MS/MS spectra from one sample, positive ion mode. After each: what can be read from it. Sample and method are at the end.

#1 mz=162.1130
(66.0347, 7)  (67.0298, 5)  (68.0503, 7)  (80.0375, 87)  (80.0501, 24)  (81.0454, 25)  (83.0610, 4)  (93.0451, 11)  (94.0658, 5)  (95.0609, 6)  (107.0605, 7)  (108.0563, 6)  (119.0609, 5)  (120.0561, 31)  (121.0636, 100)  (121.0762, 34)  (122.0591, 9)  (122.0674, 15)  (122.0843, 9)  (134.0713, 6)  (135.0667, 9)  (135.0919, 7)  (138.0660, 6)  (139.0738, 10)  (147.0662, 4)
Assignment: Composition C7H16NO3+; not identified further. A better scan would help confirm this. Some main peaks are unassigned, so the spectrum may be mixed. Retention 11.9 min.

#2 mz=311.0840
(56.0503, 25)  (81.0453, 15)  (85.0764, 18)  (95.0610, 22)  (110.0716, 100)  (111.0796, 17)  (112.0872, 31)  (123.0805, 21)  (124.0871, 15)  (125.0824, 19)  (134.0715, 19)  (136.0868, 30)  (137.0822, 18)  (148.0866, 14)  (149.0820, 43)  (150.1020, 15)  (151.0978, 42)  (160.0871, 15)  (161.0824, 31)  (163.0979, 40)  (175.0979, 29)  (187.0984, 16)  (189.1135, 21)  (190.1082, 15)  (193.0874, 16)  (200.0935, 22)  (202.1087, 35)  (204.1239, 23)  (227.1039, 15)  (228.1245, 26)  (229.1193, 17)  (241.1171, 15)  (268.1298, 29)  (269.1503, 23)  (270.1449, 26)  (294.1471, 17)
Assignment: Small ions: 148.0866 C8H10N3+, 95.0610 C5H7N2+, 85.0764 C4H9N2+, 81.0453 C4H5N2+, 56.0503 C3H6N+. Formula: undetermined. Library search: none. Retention 11.9 min.

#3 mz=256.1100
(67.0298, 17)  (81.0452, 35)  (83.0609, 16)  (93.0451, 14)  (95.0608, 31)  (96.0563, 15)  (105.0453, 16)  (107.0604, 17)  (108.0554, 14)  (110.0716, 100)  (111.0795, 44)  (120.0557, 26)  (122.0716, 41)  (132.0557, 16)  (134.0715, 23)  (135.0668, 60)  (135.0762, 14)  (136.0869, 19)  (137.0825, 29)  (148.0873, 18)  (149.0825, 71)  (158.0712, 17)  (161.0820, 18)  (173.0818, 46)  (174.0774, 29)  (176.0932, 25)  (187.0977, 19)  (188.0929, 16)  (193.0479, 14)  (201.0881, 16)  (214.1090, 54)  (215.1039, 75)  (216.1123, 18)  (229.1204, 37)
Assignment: Reads as magnesium adduct ion (MgC18H16+). Retention 11.9 min.

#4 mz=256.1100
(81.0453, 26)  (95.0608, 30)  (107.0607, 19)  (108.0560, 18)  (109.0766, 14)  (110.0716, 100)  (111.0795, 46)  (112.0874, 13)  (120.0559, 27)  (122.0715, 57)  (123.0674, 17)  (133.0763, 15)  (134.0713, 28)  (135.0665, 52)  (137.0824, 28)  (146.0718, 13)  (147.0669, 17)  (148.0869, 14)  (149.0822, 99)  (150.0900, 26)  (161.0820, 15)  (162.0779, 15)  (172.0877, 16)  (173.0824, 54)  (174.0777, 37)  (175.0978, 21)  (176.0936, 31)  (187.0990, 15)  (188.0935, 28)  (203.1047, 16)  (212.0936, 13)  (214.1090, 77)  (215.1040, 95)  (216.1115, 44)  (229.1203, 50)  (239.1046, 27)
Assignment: Reads as magnesium adduct ion (MgC18H16+). Retention 11.9 min.

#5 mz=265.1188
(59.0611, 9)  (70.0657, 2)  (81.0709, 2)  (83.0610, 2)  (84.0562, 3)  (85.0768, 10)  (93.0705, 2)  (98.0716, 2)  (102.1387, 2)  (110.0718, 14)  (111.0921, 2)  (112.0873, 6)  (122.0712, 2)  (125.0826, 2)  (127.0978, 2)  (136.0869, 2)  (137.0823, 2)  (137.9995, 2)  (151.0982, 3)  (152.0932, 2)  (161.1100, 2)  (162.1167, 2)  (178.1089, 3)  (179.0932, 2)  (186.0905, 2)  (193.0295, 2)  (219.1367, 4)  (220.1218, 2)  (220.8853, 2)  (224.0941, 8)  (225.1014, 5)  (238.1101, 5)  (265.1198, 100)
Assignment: Candidate ion formulas, none certain: C13H17N2O4+, score 0.56. Top candidate: [M+H]+ of C13H16N2O4. Under C13H17N2O4+: fragments: 186.0905 C12H12NO+, 111.0921 C6H11N2+, 93.0705 C7H9+, 85.0768 C4H9N2+, 83.0610 C4H7N2+, 81.0709 C6H9+, 70.0657 C4H8N+, 59.0611 C2H7N2+. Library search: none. Retention 11.9 min.

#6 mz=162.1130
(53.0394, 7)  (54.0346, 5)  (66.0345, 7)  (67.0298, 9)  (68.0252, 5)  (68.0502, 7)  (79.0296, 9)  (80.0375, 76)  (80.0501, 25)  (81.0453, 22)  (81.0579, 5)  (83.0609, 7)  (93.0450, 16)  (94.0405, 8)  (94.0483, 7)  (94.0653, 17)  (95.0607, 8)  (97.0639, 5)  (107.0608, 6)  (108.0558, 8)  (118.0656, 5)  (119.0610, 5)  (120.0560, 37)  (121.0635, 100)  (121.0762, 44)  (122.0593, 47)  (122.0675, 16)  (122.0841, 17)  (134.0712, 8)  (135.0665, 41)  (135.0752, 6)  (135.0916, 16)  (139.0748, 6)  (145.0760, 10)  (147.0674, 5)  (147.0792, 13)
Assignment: Composition C7H16NO3+; not identified further. A better scan would help confirm this. Some main peaks are unassigned, so the spectrum may be mixed. Retention 11.9 min.

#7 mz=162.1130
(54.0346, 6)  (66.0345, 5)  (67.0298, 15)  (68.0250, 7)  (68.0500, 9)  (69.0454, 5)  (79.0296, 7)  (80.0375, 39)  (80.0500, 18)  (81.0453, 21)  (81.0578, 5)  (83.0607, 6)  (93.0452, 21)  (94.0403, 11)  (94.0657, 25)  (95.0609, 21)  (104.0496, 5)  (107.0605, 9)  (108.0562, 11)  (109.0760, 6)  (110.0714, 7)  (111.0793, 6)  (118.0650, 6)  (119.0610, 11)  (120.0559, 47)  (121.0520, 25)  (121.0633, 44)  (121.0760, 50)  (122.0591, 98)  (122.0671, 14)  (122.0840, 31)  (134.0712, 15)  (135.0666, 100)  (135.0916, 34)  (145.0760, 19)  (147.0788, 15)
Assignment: Composition C7H16NO3+; not identified further. A better scan would help confirm this. Retention 11.9 min.

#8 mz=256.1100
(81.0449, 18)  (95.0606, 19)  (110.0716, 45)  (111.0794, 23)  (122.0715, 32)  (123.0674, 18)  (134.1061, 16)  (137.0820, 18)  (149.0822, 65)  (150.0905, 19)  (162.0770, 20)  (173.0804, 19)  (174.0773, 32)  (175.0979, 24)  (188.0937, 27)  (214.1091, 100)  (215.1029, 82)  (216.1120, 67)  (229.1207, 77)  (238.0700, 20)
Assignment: Reads as magnesium adduct ion (MgC18H16+). Retention 11.9 min.

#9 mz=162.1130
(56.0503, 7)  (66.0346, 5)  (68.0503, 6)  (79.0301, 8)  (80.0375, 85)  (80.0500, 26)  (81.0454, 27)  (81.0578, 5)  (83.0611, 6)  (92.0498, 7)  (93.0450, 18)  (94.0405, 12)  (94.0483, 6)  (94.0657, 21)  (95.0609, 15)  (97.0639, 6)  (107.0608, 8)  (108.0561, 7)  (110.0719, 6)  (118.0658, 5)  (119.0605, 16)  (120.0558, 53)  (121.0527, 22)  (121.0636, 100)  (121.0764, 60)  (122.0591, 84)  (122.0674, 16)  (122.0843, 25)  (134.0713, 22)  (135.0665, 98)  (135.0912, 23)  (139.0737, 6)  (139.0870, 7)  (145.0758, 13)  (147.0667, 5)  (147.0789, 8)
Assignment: Composition C7H16NO3+; not identified further. A better scan would help confirm this. Some main peaks are unassigned, so the spectrum may be mixed. Retention 11.9 min.

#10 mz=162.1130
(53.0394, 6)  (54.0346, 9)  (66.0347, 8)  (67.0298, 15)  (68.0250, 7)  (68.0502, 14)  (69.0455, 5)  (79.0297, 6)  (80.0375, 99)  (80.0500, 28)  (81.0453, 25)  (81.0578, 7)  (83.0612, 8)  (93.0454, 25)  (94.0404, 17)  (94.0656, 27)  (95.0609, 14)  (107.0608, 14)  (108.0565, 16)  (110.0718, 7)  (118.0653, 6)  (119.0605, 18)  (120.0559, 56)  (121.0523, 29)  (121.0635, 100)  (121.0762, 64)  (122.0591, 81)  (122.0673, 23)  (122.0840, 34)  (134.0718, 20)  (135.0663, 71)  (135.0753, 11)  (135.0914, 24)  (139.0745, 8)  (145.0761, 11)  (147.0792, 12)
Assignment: Composition C7H16NO3+; not identified further. A better scan would help confirm this. Some main peaks are unassigned, so the spectrum may be mixed. Retention 11.9 min.

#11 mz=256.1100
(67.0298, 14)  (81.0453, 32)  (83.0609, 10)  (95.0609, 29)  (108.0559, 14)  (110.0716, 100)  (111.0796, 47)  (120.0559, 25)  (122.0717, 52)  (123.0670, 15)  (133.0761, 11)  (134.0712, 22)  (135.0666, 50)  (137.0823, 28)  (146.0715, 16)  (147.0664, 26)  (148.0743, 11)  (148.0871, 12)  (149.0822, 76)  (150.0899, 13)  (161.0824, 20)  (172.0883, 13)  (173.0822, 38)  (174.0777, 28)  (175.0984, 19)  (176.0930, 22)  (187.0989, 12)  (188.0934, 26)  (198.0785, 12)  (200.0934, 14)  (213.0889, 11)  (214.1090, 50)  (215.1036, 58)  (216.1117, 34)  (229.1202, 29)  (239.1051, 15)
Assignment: Reads as magnesium adduct ion (MgC18H16+). Retention 11.9 min.

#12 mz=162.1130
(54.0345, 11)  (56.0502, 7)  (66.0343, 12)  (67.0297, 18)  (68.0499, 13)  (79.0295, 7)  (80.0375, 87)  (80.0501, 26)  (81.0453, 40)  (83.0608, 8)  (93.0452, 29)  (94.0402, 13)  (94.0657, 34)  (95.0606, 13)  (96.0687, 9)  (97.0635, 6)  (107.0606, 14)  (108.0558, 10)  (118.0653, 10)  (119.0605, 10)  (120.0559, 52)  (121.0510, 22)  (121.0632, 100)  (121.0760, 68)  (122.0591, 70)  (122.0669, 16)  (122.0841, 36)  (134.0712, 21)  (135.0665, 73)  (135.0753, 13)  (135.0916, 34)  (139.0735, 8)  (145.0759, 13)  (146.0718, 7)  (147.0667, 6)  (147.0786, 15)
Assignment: Composition C7H16NO3+; not identified further. A better scan would help confirm this. Some main peaks are unassigned, so the spectrum may be mixed. Retention 11.9 min.

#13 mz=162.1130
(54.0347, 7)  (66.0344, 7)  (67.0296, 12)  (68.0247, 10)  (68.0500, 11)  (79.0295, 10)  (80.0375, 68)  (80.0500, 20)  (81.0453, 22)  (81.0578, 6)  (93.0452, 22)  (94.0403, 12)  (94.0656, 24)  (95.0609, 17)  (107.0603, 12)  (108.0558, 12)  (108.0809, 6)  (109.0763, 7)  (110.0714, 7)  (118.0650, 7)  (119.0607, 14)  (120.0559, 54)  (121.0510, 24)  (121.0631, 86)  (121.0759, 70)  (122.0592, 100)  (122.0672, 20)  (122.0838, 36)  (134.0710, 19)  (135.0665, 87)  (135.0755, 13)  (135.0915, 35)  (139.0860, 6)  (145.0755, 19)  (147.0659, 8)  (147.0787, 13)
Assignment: Composition C7H16NO3+; not identified further. A better scan would help confirm this. Some main peaks are unassigned, so the spectrum may be mixed. Retention 11.9 min.

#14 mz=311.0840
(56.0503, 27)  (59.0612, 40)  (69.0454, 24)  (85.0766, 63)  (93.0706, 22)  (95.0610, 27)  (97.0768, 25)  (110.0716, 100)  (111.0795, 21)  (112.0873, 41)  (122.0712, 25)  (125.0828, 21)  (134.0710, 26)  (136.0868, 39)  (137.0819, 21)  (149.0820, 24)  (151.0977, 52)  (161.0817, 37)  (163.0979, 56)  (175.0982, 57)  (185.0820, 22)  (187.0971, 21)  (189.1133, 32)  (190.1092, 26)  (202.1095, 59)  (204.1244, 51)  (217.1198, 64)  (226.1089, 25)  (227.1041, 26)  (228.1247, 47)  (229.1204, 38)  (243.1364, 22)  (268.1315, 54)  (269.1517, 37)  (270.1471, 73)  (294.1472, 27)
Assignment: Small ions: 97.0768 C5H9N2+, 95.0610 C5H7N2+, 93.0706 C7H9+, 85.0766 C4H9N2+, 69.0454 C3H5N2+, 59.0612 C2H7N2+, 56.0503 C3H6N+. Formula: undetermined. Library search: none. Retention 11.9 min.

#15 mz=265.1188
(69.0700, 5)(C5H9+)  (85.0764, 6)(C4H9N2+)  (93.0705, 7)(C7H9+)  (99.0450, 8)(C5H7O2+)  (110.0715, 20)  (111.0926, 5)(C6H11N2+)  (134.9575, 6)  (161.0948, 7)  (205.1218, 6)  (219.1352, 16)  (224.0933, 19)(C11H14NO4+ loss of C2H3N)  (225.1007, 13)(C11H15NO4+•)  (238.1091, 8)(C12H16NO4+ loss of HCN)  (265.1192, 100)(C13H17N2O4+ (precursor))
Assignment: Best ion formula, uncertain: C13H17N2O4+. A better scan would help confirm this. Retention 11.9 min.

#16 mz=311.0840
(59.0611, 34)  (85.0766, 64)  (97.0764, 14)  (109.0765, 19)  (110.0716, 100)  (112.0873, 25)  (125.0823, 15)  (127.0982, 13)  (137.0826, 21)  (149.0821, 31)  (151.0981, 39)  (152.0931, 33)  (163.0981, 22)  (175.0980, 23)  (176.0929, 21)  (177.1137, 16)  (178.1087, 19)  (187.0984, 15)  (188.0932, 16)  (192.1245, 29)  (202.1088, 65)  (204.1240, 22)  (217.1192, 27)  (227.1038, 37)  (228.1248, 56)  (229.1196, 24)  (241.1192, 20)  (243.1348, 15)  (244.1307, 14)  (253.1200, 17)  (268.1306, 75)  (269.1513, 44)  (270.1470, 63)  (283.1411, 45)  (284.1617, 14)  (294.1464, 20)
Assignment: Small ions: 109.0765 C6H9N2+, 97.0764 C5H9N2+, 85.0766 C4H9N2+, 59.0611 C2H7N2+. Formula: undetermined. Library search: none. Retention 11.9 min.

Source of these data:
Source given for the study: chemicals
Instrument: Q Exactive Plus
Preparation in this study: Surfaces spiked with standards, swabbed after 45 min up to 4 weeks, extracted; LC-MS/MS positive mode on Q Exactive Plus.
Time: 45 min
Material: phenylacetyl L-glutamine
Setting: Metal surface
Dose: 1 uM
Study: Swabbing Project Massive Documents data
Repository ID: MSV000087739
